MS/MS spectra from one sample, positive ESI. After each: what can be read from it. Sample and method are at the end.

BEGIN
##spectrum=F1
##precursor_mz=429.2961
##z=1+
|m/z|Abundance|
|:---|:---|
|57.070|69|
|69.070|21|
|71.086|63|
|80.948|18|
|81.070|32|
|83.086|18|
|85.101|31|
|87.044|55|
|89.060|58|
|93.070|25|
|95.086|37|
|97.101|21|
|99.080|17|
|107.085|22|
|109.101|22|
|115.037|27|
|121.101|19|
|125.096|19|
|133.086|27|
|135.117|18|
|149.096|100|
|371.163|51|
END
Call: Tentatively Methyl Deoxycholate, COC(=O)CCC(C)C1CCC2C3CCC4CC(O)CCC4(C)C3CC(O)C12C or a related isomer (C25H42O4, [M+Na]+). This ion alone may not settle the call. (p = 0.64). Observed at 4.7 min.
Annotated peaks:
- 149.096 C10H13O+
- 135.117 C10H15+
- 125.096 C8H13O+
- 121.101 C9H13+
- 115.037 C3H8NaO3+
- 109.101 C8H13+
- 107.085 C8H11+
- 99.080 C6H11O+
- 97.101 C7H13+
- 95.086 C7H11+
- 93.070 C7H9+
- 87.044 C4H7O2+
- 85.101 C6H13+
- 83.086 C6H11+
- 81.070 C6H9+
- 71.086 C5H11+
- 69.070 C5H9+
- 57.070 C4H9+

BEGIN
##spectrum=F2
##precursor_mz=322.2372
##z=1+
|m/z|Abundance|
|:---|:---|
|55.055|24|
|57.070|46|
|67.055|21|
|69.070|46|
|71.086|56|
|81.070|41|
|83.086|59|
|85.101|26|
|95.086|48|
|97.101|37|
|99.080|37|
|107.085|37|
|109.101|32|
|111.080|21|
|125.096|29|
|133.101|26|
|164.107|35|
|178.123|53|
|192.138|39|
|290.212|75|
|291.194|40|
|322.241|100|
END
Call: Neutral losses: CH5N to 291.194, CH4O to 290.212. Tentative formulas, best first: C19H32NO3+, score 0.90. Top candidate: [M+H]+ of C19H31NO3. If C19H32NO3+: fragments: 291.194 C18H27O3+, 290.212 C18H28NO2+, 192.138 C12H18NO+, 178.123 C11H16NO+, 164.107 C10H14NO+, 133.101 C10H13+, 125.096 C8H13O+, 111.080 C7H11O+, 109.101 C8H13+, 107.085 C8H11+, 99.080 C6H11O+, 97.101 C7H13+, 95.086 C7H11+, 85.101 C6H13+, 83.086 C6H11+, 81.070 C6H9+, 71.086 C5H11+, 69.070 C5H9+, 67.055 C5H7+, 57.070 C4H9+, 55.055 C4H7+. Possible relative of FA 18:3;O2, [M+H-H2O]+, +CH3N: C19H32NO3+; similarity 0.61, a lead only. Observed at 4.9 min.

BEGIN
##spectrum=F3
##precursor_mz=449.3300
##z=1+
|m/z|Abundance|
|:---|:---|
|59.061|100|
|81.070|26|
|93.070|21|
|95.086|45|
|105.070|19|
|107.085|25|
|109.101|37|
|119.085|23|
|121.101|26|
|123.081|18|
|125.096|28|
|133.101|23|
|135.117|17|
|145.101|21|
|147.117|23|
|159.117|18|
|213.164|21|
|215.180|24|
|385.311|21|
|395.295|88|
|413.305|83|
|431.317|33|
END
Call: Small ions: 159.117 C12H15+, 147.117 C11H15+, 145.101 C11H13+, 135.117 C10H15+, 133.101 C10H13+, 123.081 C8H11O+, 121.101 C9H13+, 119.085 C9H11+, 109.101 C8H13+, 107.085 C8H11+, 105.070 C8H9+, 95.086 C7H11+, 93.070 C7H9+, 81.070 C6H9+, 59.061 C2H7N2+. Observed at 3.8 min.

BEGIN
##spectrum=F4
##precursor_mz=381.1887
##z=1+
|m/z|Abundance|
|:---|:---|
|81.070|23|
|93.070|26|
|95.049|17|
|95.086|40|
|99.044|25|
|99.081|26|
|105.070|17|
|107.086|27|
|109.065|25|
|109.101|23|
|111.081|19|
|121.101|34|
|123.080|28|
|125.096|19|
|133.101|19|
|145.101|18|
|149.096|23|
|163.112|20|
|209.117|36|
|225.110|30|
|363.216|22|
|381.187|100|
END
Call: Best ion formula, uncertain: C18H30NaO7+. This ion alone may not settle the call. (p = 0.73). Observed at 3.5 min.
Annotated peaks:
- 381.187 C18H30NaO7+ (precursor)
- 225.110 C10H18NaO4+
- 209.117 C12H17O3+
- 163.112 C11H15O+
- 149.096 C10H13O+
- 145.101 C11H13+
- 133.101 C10H13+
- 125.096 C8H13O+
- 123.080 C8H11O+
- 121.101 C9H13+
- 111.081 C7H11O+
- 109.101 C8H13+
- 109.065 C7H9O+
- 107.086 C8H11+
- 105.070 C8H9+
- 99.081 C6H11O+
- 99.044 C5H7O2+
- 95.086 C7H11+
- 95.049 C6H7O+
- 93.070 C7H9+
- 81.070 C6H9+

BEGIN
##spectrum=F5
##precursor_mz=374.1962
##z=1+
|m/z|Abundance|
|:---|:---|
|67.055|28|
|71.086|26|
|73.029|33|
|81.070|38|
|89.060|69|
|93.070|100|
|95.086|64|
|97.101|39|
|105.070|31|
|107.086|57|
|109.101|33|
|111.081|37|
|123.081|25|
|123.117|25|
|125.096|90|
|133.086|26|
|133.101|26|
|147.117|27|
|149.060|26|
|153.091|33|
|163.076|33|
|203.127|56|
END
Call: C21H28NO5+; most likely C21H24O5 as [M+NH4]+. No structure assigned. (p = 0.77). Observed at 4.3 min.
Annotated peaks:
- 203.127 C10H19O4+
- 163.076 C10H11O2+
- 153.091 C9H13O2+
- 149.060 C9H9O2+
- 147.117 C11H15+
- 133.101 C10H13+
- 125.096 C8H13O+
- 123.117 C9H15+
- 123.081 C8H11O+
- 111.081 C7H11O+
- 109.101 C8H13+
- 107.086 C8H11+
- 105.070 C8H9+
- 97.101 C7H13+
- 95.086 C7H11+
- 93.070 C7H9+
- 81.070 C6H9+
- 73.029 C3H5O2+
- 71.086 C5H11+
- 67.055 C5H7+

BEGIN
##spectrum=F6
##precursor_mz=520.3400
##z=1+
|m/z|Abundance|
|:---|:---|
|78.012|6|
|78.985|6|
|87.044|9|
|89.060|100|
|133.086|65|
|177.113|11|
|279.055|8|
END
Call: Small ions: 89.060 C4H9O2+, 87.044 C4H7O2+. Possible markers: 89.060 (polyethylene glycol unit). Observed at 9.4 min.

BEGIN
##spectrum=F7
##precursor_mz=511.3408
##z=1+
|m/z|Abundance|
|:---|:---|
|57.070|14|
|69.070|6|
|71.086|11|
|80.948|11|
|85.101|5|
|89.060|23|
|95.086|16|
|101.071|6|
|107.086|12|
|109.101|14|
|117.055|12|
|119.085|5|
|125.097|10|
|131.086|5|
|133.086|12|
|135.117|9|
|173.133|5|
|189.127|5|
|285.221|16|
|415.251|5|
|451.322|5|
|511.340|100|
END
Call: C32H47O5+; most likely C32H46O5 as [M+H]+. No structure assigned. A better scan would help confirm this. (p = 0.78). Observed at 5.3 min.
Annotated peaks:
- 511.340 C32H47O5+ (precursor)
- 451.322 C30H43O3+
- 285.221 C20H29O+
- 189.127 C13H17O+
- 173.133 C13H17+
- 135.117 C10H15+
- 131.086 C10H11+
- 125.097 C8H13O+
- 119.085 C9H11+
- 117.055 C5H9O3+
- 109.101 C8H13+
- 107.086 C8H11+
- 95.086 C7H11+
- 85.101 C6H13+
- 71.086 C5H11+
- 69.070 C5H9+
- 57.070 C4H9+

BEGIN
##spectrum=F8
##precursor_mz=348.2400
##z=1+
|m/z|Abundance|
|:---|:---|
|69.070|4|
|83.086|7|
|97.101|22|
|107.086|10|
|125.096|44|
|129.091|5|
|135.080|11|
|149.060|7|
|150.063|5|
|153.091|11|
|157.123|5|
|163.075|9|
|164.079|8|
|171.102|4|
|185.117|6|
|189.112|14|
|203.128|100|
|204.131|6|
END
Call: C17H34NO6+; most likely C17H30O6 as [M+NH4]+. No structure assigned. (p = 0.84). Observed at 4.3 min.
Annotated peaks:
- 203.128 C10H19O4+
- 189.112 C9H17O4+
- 185.117 C10H17O3+
- 171.102 C9H15O3+
- 163.075 C10H11O2+
- 157.123 C9H17O2+
- 153.091 C9H13O2+
- 149.060 C9H9O2+
- 135.080 C9H11O+
- 129.091 C7H13O2+
- 125.096 C8H13O+
- 107.086 C8H11+
- 97.101 C7H13+
- 83.086 C6H11+
- 69.070 C5H9+

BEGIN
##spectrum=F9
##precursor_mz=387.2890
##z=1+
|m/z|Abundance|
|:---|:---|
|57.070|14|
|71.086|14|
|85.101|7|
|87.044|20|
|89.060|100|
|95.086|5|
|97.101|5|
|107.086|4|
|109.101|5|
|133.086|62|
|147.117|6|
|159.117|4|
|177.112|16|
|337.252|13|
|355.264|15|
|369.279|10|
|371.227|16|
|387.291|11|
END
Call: Ion formula C25H39O3+; adduct and structure open. A better scan would help confirm this. (p = 0.97). Observed at 4.8 min.
Annotated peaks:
- 387.291 C25H39O3+ (precursor)
- 369.279 C25H37O2+
- 355.264 C24H35O2+
- 337.252 C24H33O+
- 159.117 C12H15+
- 147.117 C11H15+
- 109.101 C8H13+
- 107.086 C8H11+
- 97.101 C7H13+
- 95.086 C7H11+
- 87.044 C4H7O2+
- 85.101 C6H13+
- 71.086 C5H11+
- 57.070 C4H9+

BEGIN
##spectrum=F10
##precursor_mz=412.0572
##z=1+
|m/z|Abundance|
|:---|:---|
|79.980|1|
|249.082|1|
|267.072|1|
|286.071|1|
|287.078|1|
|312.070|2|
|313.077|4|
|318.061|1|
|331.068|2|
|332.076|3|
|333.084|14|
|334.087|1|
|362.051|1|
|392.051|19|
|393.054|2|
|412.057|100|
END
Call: Likely Carboxylic acid celecoxib, NS(=O)(=O)c1ccc(-n2nc(C(F)(F)F)cc2-c2ccc(C(=O)O)cc2)cc1 (C17H12F3N3O4S, [M+H]+). (p = 0.82). Observed at 3.4 min.
Annotated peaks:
- 412.057 C17H13F3N3O4S+ (precursor)
- 392.051 C17H12F2N3O4S+
- 333.084 C17H12F3N2O2+ (*c1ccc(-n2nc(C(F)(F)F)cc2-c2ccc(C(=O)O)cc2)cc1)
- 332.076 C17H11F3N2O2+•
- 331.068 C17H10F3N2O2+ (*c1ccc(-n2nc(C(F)(F)F)cc2-c2ccc(C(=O)O)cc2)cc1)
- 313.077 C17H11F2N2O2+
- 287.078 C16H10F3N2+
- 286.071 C16H13FNOS+
- 267.072 C16H9F2N2+
Ranked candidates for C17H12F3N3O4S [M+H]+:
- 82% Carboxylic acid celecoxib, NS(=O)(=O)c1ccc(-n2nc(C(F)(F)F)cc2-c2ccc(C(=O)O)cc2)cc1
- 18% not listed

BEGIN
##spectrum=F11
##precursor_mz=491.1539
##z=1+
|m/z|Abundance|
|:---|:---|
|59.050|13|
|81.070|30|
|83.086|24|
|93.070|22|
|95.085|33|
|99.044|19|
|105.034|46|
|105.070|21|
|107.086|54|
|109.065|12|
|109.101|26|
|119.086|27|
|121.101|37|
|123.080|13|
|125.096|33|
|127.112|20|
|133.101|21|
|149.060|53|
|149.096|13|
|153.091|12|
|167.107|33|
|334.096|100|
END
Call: Small ions: 133.101 C10H13+, 127.112 C8H15O+, 121.101 C9H13+, 119.086 C9H11+, 109.101 C8H13+, 109.065 C7H9O+, 107.086 C8H11+, 105.070 C8H9+, 95.085 C7H11+, 93.070 C7H9+, 83.086 C6H11+, 81.070 C6H9+, 59.050 C3H7O+. Observed at 4.1 min.

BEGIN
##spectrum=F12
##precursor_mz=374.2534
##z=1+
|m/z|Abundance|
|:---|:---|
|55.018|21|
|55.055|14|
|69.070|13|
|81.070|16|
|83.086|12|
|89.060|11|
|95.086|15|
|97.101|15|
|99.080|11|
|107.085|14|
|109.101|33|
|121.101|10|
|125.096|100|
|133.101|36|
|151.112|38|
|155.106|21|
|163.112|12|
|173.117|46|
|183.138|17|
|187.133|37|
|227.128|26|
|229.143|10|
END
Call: C19H36NO6+; most likely C19H32O6 as [M+NH4]+. No structure assigned. (p = 0.85). Observed at 4.6 min.
Annotated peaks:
- 229.143 C12H21O4+
- 227.128 C12H19O4+
- 187.133 C10H19O3+
- 183.138 C11H19O2+
- 173.117 C9H17O3+
- 163.112 C11H15O+
- 155.106 C9H15O2+
- 151.112 C10H15O+
- 133.101 C10H13+
- 125.096 C8H13O+
- 121.101 C9H13+
- 109.101 C8H13+
- 107.085 C8H11+
- 99.080 C6H11O+
- 97.101 C7H13+
- 95.086 C7H11+
- 89.060 C4H9O2+
- 83.086 C6H11+
- 81.070 C6H9+
- 69.070 C5H9+
- 55.055 C4H7+
- 55.018 C3H3O+

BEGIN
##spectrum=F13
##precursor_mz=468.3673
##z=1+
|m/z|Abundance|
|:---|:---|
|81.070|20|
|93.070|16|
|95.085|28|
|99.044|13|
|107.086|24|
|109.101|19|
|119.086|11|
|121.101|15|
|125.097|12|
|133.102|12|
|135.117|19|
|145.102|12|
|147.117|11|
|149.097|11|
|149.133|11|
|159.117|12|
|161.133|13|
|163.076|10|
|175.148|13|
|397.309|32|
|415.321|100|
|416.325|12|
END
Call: Tentatively trihydroxycholestanoic acid, CC(CCCC(C)C1CCC2C3C(O)CC4CC(O)CCC4(C)C3CC(O)C12C)C(=O)O or a related isomer (C27H46O5, [M+NH4]+). (p = 0.64). Observed at 4.0 min.
Annotated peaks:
- 415.321 C27H43O3+
- 397.309 C27H41O2+
- 175.148 C13H19+
- 163.076 C10H11O2+
- 161.133 C12H17+
- 159.117 C12H15+
- 149.133 C11H17+
- 149.097 C10H13O+
- 147.117 C11H15+
- 145.102 C11H13+
- 135.117 C10H15+
- 133.102 C10H13+
- 125.097 C8H13O+
- 121.101 C9H13+
- 119.086 C9H11+
- 109.101 C8H13+
- 107.086 C8H11+
- 99.044 C5H7O2+
- 95.085 C7H11+
- 93.070 C7H9+
- 81.070 C6H9+

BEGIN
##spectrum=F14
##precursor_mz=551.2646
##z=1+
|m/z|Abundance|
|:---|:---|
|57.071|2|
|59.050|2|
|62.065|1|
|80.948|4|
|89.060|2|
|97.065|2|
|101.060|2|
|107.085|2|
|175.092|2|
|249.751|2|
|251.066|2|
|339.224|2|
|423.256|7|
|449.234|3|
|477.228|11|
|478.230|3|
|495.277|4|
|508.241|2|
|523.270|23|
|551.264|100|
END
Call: Neutral losses: CO to 523.270. Small ions: 107.085 C8H11+, 97.065 C6H9O+, 89.060 C4H9O2+, 59.050 C3H7O+, 57.071 C4H9+. Observed at 5.3 min.

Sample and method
Source given for the study: environmental samples
Instrument: Q Exactive
Preparation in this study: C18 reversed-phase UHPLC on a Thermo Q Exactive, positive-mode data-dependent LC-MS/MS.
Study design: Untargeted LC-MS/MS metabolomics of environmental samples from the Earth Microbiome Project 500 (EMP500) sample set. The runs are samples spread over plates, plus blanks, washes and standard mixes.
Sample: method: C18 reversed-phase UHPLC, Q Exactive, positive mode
Project: EMP 500 Metabolomics
MassIVE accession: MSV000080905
